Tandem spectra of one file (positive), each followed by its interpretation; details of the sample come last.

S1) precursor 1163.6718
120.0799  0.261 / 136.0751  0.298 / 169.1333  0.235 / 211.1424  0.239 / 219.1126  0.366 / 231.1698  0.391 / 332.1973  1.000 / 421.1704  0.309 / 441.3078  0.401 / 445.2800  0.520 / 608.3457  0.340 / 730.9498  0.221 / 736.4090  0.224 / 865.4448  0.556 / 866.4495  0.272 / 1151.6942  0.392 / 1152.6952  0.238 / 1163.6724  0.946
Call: By mass alone: 169.1333 C9H17N2O+, 136.0751 C8H10NO+, 120.0799 C8H10N+. RT = 317 s

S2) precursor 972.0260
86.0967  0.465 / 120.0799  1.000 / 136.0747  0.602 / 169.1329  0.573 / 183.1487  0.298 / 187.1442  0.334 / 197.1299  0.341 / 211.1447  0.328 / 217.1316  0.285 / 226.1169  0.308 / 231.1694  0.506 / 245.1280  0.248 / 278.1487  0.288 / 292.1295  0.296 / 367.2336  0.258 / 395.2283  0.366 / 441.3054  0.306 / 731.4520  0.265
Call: By mass alone: 169.1329 C9H17N2O+, 120.0799 C8H10N+, 86.0967 C5H12N+. RT = 317 s

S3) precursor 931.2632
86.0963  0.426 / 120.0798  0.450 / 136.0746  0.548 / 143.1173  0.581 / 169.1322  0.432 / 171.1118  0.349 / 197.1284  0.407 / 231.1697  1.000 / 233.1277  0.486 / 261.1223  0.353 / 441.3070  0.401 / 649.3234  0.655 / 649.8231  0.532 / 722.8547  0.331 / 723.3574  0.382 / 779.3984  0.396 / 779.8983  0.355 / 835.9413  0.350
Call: By mass alone: 143.1173 C7H15N2O+, 120.0798 C8H10N+, 86.0963 C5H12N+. RT = 318 s

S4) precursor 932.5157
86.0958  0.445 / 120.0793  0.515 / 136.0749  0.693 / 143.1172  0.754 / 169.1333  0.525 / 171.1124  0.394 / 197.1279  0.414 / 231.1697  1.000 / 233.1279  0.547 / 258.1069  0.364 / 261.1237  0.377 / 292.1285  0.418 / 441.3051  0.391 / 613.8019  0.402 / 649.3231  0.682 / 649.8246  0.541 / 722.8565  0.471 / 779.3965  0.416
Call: By mass alone: 171.1124 C8H15N2O2+, 169.1333 C9H17N2O+, 143.1172 C7H15N2O+, 136.0749 C8H10NO+, 86.0958 C5H12N+. RT = 318 s

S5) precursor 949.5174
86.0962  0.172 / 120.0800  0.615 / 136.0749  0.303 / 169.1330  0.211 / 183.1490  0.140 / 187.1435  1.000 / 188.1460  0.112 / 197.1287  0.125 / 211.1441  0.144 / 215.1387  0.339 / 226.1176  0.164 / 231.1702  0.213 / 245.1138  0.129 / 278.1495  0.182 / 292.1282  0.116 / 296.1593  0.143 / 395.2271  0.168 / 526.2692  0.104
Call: By mass alone: 169.1330 C9H17N2O+, 136.0749 C8H10NO+, 120.0800 C8H10N+, 86.0962 C5H12N+. RT = 320 s

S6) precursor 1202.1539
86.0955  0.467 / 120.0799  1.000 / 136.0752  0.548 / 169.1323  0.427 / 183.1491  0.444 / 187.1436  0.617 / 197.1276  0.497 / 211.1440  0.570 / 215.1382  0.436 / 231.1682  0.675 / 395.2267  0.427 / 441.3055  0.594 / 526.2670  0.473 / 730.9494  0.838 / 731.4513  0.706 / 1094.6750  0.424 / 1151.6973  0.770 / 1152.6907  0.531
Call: By mass alone: 136.0752 C8H10NO+, 120.0799 C8H10N+, 86.0955 C5H12N+. RT = 320 s

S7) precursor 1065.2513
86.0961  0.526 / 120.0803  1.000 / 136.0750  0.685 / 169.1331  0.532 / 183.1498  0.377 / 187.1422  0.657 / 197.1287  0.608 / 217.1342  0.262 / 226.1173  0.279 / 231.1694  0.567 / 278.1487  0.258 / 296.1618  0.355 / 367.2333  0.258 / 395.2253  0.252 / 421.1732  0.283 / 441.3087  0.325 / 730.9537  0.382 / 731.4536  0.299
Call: By mass alone: 169.1331 C9H17N2O+, 136.0750 C8H10NO+, 120.0803 C8H10N+, 86.0961 C5H12N+. RT = 320 s

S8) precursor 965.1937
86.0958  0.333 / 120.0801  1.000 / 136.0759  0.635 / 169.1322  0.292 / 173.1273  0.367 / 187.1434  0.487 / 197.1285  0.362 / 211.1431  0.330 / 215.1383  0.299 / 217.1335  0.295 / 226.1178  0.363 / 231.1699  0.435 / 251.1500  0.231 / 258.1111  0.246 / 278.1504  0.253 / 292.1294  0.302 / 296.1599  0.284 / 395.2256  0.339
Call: By mass alone: 136.0759 C8H10NO+, 120.0801 C8H10N+, 86.0958 C5H12N+. RT = 322 s

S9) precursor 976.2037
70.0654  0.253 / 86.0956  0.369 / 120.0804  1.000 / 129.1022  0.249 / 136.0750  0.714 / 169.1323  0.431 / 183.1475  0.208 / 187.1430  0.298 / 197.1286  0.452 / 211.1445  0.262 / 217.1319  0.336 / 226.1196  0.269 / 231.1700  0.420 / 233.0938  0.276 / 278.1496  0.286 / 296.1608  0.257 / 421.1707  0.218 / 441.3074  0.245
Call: By mass alone: 136.0750 C8H10NO+, 120.0804 C8H10N+, 86.0956 C5H12N+, 70.0654 C4H8N+. RT = 323 s

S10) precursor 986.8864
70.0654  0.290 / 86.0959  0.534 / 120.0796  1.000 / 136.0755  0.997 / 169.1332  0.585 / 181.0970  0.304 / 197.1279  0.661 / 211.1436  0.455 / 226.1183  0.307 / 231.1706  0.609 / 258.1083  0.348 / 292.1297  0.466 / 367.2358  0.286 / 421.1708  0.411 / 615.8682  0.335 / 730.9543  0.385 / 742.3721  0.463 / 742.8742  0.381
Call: By mass alone: 169.1332 C9H17N2O+, 136.0755 C8H10NO+, 120.0796 C8H10N+, 86.0959 C5H12N+, 70.0654 C4H8N+. RT = 323 s

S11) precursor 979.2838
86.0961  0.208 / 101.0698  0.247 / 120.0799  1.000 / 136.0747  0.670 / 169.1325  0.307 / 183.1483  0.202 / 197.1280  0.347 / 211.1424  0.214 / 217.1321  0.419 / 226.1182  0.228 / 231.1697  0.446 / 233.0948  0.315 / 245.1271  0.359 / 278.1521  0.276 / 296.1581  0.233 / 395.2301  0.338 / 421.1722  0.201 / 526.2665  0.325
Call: By mass alone: 120.0799 C8H10N+, 86.0961 C5H12N+. RT = 324 s

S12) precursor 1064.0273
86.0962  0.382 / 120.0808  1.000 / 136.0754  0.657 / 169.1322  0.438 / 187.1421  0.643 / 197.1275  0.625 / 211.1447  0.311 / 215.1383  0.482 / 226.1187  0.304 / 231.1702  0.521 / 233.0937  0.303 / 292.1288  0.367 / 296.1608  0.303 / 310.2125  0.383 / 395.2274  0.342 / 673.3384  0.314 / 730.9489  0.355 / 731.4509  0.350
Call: By mass alone: 136.0754 C8H10NO+, 120.0808 C8H10N+, 86.0962 C5H12N+. RT = 324 s

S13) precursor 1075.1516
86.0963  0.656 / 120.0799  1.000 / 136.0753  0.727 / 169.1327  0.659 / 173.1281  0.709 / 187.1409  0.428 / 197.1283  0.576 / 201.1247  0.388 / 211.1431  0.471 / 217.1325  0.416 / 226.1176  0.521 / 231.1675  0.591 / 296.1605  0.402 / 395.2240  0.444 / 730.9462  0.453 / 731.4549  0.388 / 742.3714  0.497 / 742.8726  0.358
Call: By mass alone: 173.1281 C8H17N2O2+, 169.1327 C9H17N2O+, 136.0753 C8H10NO+, 120.0799 C8H10N+, 86.0963 C5H12N+. RT = 325 s

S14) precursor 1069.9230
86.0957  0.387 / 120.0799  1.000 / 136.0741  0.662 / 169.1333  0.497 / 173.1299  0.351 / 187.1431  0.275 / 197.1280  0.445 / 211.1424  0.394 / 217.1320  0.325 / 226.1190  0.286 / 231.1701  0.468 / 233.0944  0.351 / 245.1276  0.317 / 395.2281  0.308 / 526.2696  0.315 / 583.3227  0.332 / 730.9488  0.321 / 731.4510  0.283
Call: By mass alone: 169.1333 C9H17N2O+, 120.0799 C8H10N+, 86.0957 C5H12N+. RT = 325 s

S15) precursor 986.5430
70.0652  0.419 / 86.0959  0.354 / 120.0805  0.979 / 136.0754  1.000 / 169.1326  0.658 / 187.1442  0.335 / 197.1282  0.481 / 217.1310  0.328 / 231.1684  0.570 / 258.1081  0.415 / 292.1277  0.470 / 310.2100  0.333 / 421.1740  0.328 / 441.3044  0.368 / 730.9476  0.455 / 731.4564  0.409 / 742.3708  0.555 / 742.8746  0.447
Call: By mass alone: 136.0754 C8H10NO+, 120.0805 C8H10N+, 86.0959 C5H12N+, 70.0652 C4H8N+. RT = 326 s

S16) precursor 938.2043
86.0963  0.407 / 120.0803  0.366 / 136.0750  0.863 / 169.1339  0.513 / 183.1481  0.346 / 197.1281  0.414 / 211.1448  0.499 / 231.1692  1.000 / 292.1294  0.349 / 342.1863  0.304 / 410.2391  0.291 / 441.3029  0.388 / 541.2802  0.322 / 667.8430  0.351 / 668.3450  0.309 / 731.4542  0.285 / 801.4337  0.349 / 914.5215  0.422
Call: By mass alone: 136.0750 C8H10NO+, 120.0803 C8H10N+, 86.0963 C5H12N+. RT = 328 s

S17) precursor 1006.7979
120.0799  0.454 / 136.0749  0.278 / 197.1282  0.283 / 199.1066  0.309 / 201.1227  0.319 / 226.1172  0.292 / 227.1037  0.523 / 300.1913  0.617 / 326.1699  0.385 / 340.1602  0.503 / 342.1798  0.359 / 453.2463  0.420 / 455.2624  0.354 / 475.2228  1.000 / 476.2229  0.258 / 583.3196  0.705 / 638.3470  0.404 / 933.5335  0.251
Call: By mass alone: 136.0749 C8H10NO+, 120.0799 C8H10N+. RT = 328 s

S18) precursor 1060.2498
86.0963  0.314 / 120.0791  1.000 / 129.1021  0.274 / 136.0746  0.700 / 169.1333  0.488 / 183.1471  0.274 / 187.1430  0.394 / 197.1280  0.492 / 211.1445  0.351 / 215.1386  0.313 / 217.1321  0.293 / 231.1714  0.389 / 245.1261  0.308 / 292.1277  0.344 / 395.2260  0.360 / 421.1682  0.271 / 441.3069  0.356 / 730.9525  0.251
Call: By mass alone: 169.1333 C9H17N2O+, 86.0963 C5H12N+. RT = 330 s

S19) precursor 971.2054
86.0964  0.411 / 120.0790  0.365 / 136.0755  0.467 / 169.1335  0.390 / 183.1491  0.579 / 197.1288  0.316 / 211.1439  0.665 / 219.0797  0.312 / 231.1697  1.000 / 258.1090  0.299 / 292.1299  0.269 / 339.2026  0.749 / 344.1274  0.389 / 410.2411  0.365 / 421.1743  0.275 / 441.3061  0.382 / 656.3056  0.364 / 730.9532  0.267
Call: By mass alone: 169.1335 C9H17N2O+, 136.0755 C8H10NO+, 86.0964 C5H12N+. RT = 334 s

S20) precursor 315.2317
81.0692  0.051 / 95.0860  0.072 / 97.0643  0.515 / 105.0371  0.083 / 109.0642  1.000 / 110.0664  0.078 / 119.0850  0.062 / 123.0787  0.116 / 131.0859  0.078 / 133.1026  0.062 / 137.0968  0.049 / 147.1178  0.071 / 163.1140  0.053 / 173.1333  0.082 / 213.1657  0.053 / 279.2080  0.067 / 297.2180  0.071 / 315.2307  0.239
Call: Tentatively progesterone, CC(=O)C1CCC2C3CCC4=CC(=O)CCC4(C)C3CCC12C (C21H30O2, [M+H]+). A better scan would help confirm this. Estimated probability 0.51. RT = 400 s.
Chance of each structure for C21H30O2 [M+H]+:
51% progesterone, CC(=O)C1CCC2C3CCC4=CC(=O)CCC4(C)C3CCC12C
15% CC(=O)C1CCC2C1CCC1(C)C2CCC2=CC(=O)CCC21C
6% CC(=O)C1CCC2C3CCC4=CC(=O)CCC4C3(C)CCC12C
4% CC(=O)C1CCC2C3CCC4=CCC(=O)CC4(C)C3CCC12C
24% something else
Peaks:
81.0692 = C6H9+
95.0860 = C7H11+
97.0643 = C6H9O+
109.0642 = C7H9O+
119.0850 = C9H11+
131.0859 = C10H11+
315.2307 = precursor

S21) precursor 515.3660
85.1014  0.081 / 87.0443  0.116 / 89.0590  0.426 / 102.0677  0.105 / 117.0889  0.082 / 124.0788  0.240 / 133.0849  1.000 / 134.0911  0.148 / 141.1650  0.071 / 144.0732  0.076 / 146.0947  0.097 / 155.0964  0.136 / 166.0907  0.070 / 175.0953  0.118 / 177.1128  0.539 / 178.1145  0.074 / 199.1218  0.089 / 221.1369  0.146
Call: By mass alone: 89.0590 C4H9O2+, 87.0443 C4H7O2+, 85.1014 C6H13+. RT = 423 s

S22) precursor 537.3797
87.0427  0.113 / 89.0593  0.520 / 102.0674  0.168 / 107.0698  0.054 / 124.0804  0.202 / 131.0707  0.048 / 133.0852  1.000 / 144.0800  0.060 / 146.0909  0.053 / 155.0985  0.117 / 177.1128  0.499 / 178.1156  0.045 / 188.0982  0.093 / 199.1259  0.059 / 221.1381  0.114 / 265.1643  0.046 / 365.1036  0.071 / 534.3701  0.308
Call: By mass alone: 144.0800 C10H10N+, 133.0852 C6H13O3+, 107.0698 C4H11O3+, 89.0593 C4H9O2+. RT = 423 s

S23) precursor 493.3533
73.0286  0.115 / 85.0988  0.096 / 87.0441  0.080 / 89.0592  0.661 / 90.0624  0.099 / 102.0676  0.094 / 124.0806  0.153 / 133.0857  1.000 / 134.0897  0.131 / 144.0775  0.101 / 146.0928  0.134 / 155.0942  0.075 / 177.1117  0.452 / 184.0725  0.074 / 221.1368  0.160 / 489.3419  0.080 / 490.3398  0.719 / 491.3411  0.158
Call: By mass alone: 133.0857 C6H13O3+, 89.0592 C4H9O2+, 87.0441 C4H7O2+, 73.0286 C3H5O2+. RT = 424 s

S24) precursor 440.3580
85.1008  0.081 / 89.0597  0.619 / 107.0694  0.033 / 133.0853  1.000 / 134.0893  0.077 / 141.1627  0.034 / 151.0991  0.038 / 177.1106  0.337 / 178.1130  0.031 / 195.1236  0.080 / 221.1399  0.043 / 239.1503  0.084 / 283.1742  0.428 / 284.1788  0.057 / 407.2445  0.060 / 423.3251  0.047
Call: Tentatively CCCCCCCCCCOCCOCCOCCOCCOCCOCCO or a related isomer (C22H46O7, [M+NH4]+). Class: Organooxygen compounds. Estimated probability 0.50. RT = 424 s.
Chance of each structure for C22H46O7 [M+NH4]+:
42% CCCCCCCCCCOCCOCCOCCOCCOCCOCCO
5% CCCCCCCCC(C)OCCOCCOCCOCCOCCOCCO (in silico)
5% CCCCCC(CCC)COCCOCCOCCOCCOCCOCCO
48% something else
Peaks:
85.1008 = C6H13+
89.0597 = C4H9O2+
133.0853 = C6H13O3+
177.1106 = C8H17O4+
283.1742 = C12H27O7+

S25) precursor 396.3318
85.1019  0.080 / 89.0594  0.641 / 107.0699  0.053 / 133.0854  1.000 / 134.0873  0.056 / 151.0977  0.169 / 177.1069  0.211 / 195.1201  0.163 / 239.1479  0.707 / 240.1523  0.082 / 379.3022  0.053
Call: Tentatively 2-[2-[2-[2-(2-decoxyethoxy)ethoxy]ethoxy]ethoxy]ethanol, CCCCCCCCCCOCCOCCOCCOCCOCCO or a related isomer (C20H42O6, [M+NH4]+). Class: Organooxygen compounds. Estimated probability 0.57. RT = 424 s.
Chance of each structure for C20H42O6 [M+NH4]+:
57% 2-[2-[2-[2-(2-decoxyethoxy)ethoxy]ethoxy]ethoxy]ethanol, CCCCCCCCCCOCCOCCOCCOCCOCCO
6% CCCCC(C)CCCCOCCOCCOCCOCCOCCO
4% CCCCCC(CCC)COCCOCCOCCOCCOCCO
33% something else
Peaks:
89.0594 = C4H9O2+
107.0699 = C4H11O3+
133.0854 = C6H13O3+
151.0977 = C9H13NO+•
239.1479 = C10H23O6+

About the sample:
Source given for the study: food metagenome
Instrument: maXis
Method: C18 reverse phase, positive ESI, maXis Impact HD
Material: food
Extract: ethanol-water
Study: GFOP - Food - Plate1-26;28
